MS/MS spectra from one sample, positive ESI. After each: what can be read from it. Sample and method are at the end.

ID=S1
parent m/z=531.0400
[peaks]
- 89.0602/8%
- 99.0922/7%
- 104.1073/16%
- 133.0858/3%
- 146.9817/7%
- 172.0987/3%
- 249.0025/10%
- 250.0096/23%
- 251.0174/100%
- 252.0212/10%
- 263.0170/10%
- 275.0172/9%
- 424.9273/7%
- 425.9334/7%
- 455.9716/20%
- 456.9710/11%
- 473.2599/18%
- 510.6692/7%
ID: Low-mass fragments fit 104.1073 C5H14NO+, 99.0922 C5H11N2+, 89.0602 C4H9O2+. Possible markers: 104.1073 (choline). Elutes at 12.0 min.

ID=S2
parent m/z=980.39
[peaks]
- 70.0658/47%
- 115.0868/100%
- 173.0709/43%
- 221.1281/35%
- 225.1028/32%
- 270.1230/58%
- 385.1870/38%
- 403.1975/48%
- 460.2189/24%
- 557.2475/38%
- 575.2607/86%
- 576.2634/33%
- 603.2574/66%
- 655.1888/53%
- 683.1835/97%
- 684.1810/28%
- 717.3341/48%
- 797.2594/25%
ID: Low-mass fragments fit 115.0868 C5H11N2O+, 70.0658 C4H8N+. Possible markers: 70.0658 (proline immonium). Elutes at 12.0 min.

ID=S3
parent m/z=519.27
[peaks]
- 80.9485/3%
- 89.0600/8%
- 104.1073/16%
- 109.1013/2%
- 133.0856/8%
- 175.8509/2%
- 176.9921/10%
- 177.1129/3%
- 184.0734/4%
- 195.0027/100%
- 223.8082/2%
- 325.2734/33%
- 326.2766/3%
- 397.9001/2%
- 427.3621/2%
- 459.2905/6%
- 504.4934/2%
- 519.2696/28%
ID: Low-mass fragments fit 104.1073 C5H14NO+, 89.0600 C4H9O2+. Possible markers: 104.1073 (choline). Elutes at 12.0 min.

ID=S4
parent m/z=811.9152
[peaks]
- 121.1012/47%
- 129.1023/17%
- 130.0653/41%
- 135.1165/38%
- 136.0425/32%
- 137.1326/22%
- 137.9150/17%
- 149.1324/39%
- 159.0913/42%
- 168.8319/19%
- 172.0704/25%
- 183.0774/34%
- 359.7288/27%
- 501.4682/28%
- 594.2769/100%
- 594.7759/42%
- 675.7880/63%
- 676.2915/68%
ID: Low-mass fragments fit 149.1324 C11H17+, 137.1326 C10H17+, 130.0653 C9H8N+, 129.1023 C6H13N2O+, 121.1012 C9H13+. Possible markers: 130.0653 (indole methylene). Elutes at 12.1 min.

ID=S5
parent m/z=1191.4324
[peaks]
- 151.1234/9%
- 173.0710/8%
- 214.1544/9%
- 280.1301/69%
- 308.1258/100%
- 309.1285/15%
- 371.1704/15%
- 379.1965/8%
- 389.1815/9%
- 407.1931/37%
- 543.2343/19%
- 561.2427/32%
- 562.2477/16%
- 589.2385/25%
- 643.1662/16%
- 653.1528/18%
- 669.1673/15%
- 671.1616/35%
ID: Low-mass fragments fit 151.1234 C9H15N2+. Elutes at 12.2 min.

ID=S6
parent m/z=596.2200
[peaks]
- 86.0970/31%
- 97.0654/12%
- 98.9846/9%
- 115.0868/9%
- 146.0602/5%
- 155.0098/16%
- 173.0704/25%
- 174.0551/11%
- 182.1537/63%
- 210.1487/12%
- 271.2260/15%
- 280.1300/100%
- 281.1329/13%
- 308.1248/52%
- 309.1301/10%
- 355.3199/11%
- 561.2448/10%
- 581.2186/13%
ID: Low-mass fragments fit 115.0868 C5H11N2O+, 97.0654 C6H9O+, 86.0970 C5H12N+. Possible markers: 86.0970 (leucine or isoleucine immonium). Elutes at 12.2 min.

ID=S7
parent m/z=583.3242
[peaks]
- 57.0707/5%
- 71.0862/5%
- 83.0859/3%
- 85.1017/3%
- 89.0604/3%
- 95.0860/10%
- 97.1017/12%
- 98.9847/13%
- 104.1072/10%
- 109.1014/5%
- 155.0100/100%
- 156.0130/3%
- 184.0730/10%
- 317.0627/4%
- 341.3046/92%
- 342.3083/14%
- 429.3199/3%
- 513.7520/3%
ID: Low-mass fragments fit 109.1014 C8H13+, 104.1072 C5H14NO+, 97.1017 C7H13+, 95.0860 C7H11+, 71.0862 C5H11+. Elutes at 12.3 min.

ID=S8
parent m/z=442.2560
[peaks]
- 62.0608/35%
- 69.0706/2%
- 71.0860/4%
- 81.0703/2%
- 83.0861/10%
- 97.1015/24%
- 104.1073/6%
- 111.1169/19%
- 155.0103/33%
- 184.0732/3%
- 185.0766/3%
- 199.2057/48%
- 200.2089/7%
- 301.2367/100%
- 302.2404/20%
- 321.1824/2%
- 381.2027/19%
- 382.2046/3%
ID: Low-mass fragments fit 111.1169 C8H15+, 104.1073 C5H14NO+, 97.1015 C7H13+, 83.0861 C6H11+, 62.0608 C2H8NO+. Elutes at 12.3 min.

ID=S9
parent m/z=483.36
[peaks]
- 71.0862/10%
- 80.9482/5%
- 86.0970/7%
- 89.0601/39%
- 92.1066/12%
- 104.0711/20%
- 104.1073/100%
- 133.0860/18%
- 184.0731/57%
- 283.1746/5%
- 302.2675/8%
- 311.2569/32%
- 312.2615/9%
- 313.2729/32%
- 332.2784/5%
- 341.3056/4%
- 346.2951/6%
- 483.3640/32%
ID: Low-mass fragments fit 104.1073 C5H14NO+, 104.0711 C4H10NO2+, 89.0601 C4H9O2+, 86.0970 C5H12N+, 71.0862 C5H11+. Possible markers: 104.1073 (choline), 89.0601 (polyethylene glycol unit). Elutes at 12.3 min.

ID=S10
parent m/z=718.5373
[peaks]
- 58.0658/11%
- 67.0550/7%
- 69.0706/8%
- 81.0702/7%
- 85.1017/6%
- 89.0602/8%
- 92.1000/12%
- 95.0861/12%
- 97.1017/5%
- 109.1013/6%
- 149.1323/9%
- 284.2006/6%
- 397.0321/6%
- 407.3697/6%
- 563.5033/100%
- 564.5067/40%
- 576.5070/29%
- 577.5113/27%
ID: Low-mass fragments fit 149.1323 C11H17+, 95.0861 C7H11+, 89.0602 C4H9O2+, 69.0706 C5H9+, 58.0658 C3H8N+. Elutes at 12.3 min.

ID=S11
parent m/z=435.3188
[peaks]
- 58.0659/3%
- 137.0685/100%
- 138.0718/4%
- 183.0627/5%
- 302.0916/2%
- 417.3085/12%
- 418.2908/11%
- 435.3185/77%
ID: No annotation. Elutes at 12.3 min.

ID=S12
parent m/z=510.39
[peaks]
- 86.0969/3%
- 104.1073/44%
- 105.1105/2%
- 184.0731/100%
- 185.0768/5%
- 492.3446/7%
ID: Low-mass fragments fit 104.1073 C5H14NO+. Possible markers: 104.1073 (choline). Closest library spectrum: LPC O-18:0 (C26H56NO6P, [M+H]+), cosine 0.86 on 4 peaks; too weak to name it. Elutes at 12.4 min.

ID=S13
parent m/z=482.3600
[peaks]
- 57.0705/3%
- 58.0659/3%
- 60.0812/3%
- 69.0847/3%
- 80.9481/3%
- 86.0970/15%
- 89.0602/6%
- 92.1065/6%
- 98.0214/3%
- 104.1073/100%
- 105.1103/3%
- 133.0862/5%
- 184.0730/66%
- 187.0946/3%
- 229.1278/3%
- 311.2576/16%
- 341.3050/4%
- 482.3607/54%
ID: Low-mass fragments fit 104.1073 C5H14NO+, 89.0602 C4H9O2+, 86.0970 C5H12N+. Possible markers: 104.1073 (choline). Elutes at 12.4 min.

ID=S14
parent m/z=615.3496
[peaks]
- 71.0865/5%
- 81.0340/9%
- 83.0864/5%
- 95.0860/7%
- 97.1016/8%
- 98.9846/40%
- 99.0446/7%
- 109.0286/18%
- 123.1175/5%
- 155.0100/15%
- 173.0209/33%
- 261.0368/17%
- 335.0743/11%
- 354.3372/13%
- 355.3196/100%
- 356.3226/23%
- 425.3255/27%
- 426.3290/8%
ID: Low-mass fragments fit 109.0286 C6H5O2+, 99.0446 C5H7O2+, 97.1016 C7H13+, 95.0860 C7H11+, 81.0340 C5H5O+. Elutes at 12.4 min.

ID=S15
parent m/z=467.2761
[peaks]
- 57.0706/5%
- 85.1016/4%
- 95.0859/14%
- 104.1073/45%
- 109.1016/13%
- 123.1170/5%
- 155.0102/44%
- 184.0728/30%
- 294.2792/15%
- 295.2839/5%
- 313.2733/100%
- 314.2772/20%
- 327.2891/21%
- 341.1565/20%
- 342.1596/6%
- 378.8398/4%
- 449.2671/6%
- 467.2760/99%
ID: Low-mass fragments fit 109.1016 C8H13+, 104.1073 C5H14NO+, 95.0859 C7H11+. Possible markers: 104.1073 (choline). Elutes at 12.4 min.

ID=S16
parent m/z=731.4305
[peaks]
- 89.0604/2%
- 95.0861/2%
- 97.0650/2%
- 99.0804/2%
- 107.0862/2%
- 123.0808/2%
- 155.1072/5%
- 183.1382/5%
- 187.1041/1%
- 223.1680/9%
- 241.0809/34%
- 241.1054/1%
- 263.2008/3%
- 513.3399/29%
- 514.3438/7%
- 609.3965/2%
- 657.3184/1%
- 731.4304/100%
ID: Low-mass fragments fit 155.1072 C9H15O2+, 123.0808 C8H11O+, 97.0650 C6H9O+, 95.0861 C7H11+, 89.0604 C4H9O2+. Elutes at 12.4 min.

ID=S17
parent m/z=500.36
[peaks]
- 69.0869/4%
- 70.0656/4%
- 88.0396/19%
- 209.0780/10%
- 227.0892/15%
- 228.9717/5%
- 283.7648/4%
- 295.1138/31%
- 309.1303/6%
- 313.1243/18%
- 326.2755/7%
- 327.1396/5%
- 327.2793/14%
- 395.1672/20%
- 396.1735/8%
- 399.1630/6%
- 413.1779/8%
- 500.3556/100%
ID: Low-mass fragments fit 88.0396 C3H6NO2+, 70.0656 C4H8N+. Elutes at 12.4 min.

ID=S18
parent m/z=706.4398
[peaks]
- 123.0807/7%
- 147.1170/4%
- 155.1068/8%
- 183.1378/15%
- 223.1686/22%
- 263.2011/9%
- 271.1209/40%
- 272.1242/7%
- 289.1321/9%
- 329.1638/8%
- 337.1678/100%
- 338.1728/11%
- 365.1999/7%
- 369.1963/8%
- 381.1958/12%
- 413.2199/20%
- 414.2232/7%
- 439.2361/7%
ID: Low-mass fragments fit 155.1068 C9H15O2+, 123.0807 C8H11O+. Elutes at 12.4 min.

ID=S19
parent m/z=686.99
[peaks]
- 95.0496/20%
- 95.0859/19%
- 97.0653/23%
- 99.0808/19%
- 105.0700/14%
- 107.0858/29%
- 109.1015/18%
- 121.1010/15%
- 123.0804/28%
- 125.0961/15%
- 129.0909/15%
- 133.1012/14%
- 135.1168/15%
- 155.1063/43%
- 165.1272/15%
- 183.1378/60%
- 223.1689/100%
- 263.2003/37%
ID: Low-mass fragments fit 107.0858 C8H11+, 99.0808 C6H11O+, 97.0653 C6H9O+, 95.0859 C7H11+, 95.0496 C6H7O+. Elutes at 12.4 min.

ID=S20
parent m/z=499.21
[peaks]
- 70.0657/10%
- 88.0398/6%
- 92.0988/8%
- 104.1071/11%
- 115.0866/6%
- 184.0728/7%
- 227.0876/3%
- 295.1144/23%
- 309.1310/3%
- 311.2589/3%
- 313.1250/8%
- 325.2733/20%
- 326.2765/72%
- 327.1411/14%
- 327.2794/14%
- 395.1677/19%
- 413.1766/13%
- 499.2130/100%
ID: Low-mass fragments fit 115.0866 C5H11N2O+, 104.1071 C5H14NO+, 88.0398 C3H6NO2+, 70.0657 C4H8N+. Possible markers: 104.1071 (choline). Elutes at 12.4 min.

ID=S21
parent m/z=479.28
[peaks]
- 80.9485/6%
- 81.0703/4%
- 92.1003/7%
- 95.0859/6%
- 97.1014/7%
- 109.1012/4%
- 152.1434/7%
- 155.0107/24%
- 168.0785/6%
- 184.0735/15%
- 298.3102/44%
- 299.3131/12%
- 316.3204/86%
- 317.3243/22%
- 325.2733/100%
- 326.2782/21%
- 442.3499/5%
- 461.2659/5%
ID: Low-mass fragments fit 152.1434 C10H18N+, 97.1014 C7H13+, 95.0859 C7H11+. Elutes at 12.5 min.

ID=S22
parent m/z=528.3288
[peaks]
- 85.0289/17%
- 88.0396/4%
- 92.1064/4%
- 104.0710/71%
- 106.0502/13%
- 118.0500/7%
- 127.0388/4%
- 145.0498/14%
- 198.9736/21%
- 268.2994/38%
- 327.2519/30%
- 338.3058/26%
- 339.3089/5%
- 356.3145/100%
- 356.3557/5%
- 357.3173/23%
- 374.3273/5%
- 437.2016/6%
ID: Low-mass fragments fit 118.0500 C4H8NO3+, 106.0502 C3H8NO3+, 104.0710 C4H10NO2+, 85.0289 C4H5O2+. Elutes at 12.5 min.

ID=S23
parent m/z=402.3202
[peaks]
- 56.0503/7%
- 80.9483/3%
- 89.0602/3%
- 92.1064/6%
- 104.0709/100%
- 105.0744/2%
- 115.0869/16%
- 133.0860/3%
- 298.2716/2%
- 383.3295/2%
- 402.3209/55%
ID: Low-mass fragments fit 115.0869 C5H11N2O+, 104.0709 C4H10NO2+, 56.0503 C3H6N+. Elutes at 12.5 min.

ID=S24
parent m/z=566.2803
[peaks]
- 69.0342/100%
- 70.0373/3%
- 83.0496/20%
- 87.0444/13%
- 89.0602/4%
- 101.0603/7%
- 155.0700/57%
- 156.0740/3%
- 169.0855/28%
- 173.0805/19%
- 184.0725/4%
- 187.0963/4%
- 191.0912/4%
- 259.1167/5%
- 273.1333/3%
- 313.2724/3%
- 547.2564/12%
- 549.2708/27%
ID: Low-mass fragments fit 101.0603 C5H9O2+, 87.0444 C4H7O2+, 83.0496 C5H7O+, 69.0342 C4H5O+. Elutes at 12.5 min.

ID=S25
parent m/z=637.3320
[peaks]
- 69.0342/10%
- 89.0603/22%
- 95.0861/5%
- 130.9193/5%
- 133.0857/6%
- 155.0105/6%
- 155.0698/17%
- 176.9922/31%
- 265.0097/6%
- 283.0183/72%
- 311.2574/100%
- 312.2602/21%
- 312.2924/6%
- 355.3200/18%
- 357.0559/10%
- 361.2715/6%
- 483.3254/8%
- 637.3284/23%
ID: Low-mass fragments fit 95.0861 C7H11+, 89.0603 C4H9O2+, 69.0342 C4H5O+. Possible markers: 89.0603 (polyethylene glycol unit). Elutes at 12.6 min.

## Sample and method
Sample origin: Theonella swinhoei
Acquired on: Q Exactive
Preparation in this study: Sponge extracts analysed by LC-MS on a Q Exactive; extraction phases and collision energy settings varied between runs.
Title: Theonella swinhoei (white chemotype)
MassIVE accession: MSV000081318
